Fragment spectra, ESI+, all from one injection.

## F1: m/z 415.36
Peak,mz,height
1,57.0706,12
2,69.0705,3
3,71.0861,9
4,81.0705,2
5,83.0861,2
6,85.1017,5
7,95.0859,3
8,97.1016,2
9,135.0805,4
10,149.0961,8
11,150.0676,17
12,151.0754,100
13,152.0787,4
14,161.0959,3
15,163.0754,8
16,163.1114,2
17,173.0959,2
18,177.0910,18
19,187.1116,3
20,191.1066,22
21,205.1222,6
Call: Small ions: 85.1017 C6H13+, 71.0861 C5H11+, 57.0706 C4H9+. No formula scored well. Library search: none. RT = 9.4 min

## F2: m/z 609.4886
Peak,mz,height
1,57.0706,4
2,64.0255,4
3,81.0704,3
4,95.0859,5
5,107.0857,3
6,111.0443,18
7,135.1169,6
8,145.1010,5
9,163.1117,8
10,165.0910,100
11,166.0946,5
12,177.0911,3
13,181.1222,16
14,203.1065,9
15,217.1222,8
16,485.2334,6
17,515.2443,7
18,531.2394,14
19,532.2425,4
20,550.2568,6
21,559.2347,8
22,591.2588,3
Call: No formula scored well. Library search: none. RT = 9.4 min

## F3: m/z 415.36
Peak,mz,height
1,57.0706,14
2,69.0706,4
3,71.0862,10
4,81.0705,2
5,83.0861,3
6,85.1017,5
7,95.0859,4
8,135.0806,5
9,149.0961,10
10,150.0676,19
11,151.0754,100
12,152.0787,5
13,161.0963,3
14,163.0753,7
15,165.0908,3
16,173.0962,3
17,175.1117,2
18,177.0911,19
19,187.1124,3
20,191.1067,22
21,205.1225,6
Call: Small ions: 85.1017 C6H13+, 71.0862 C5H11+, 57.0706 C4H9+. No formula scored well. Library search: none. RT = 9.5 min

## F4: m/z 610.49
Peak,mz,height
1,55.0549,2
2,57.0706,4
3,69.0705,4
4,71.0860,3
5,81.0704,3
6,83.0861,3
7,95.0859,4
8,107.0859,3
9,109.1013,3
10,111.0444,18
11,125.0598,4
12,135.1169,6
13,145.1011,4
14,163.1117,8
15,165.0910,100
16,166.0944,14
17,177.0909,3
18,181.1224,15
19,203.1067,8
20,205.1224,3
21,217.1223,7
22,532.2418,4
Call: No formula scored well. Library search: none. RT = 9.4 min

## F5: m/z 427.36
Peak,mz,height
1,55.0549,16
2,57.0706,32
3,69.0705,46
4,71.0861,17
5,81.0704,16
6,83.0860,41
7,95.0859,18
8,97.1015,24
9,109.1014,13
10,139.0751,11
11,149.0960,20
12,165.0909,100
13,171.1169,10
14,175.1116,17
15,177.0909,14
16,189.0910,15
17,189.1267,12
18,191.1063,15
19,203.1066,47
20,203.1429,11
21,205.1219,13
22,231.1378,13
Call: Small ions: 171.1169 C13H15+, 109.1014 C8H13+, 97.1015 C7H13+, 95.0859 C7H11+, 83.0860 C6H11+, 81.0704 C6H9+, 71.0861 C5H11+, 69.0705 C5H9+, 57.0706 C4H9+, 55.0549 C4H7+. No formula scored well. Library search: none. RT = 9.4 min

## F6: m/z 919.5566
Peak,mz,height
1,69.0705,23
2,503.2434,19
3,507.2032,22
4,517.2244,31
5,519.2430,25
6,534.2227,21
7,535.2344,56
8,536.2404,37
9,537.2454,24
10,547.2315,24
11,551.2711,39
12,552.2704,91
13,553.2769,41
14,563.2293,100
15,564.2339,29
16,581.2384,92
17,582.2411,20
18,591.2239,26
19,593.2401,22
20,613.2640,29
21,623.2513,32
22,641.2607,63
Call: Small ions: 69.0705 C5H9+. No formula scored well. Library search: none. RT = 9.4 min

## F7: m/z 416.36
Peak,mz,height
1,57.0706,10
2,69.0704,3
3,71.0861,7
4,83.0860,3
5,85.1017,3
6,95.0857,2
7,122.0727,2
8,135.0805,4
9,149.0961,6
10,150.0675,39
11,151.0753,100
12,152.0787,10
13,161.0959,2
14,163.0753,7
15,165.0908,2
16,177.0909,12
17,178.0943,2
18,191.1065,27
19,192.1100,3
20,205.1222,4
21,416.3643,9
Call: Small ions: 71.0861 C5H11+, 57.0706 C4H9+. No formula scored well. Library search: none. RT = 9.4 min

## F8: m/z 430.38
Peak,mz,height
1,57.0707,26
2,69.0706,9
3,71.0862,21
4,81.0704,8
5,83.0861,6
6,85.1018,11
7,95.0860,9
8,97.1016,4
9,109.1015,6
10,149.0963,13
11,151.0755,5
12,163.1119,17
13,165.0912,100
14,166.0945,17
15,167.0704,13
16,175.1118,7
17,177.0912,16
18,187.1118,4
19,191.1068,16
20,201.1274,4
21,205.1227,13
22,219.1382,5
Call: Small ions: 109.1015 C8H13+, 95.0860 C7H11+, 85.1018 C6H13+, 83.0861 C6H11+, 81.0704 C6H9+, 71.0862 C5H11+, 69.0706 C5H9+, 57.0707 C4H9+. No formula scored well. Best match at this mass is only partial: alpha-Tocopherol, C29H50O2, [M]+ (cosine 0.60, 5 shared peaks). RT = 9.4 min

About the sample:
Sample origin: Euphorbiaceae
MS platform: Q-Exactive Plus
Study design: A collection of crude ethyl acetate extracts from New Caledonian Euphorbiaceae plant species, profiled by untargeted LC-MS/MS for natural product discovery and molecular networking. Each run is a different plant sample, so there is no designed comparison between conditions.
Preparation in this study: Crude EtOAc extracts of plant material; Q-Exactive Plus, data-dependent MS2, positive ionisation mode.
Setting: New Caledonia
Extract: ethyl acetate
Method: Q-Exactive Plus, ddMS2, positive mode
Material: plant crude extract
Title: New Caledonian Euphorbiaceae part1
Keywords: euphorbiaceae, new-caledonia
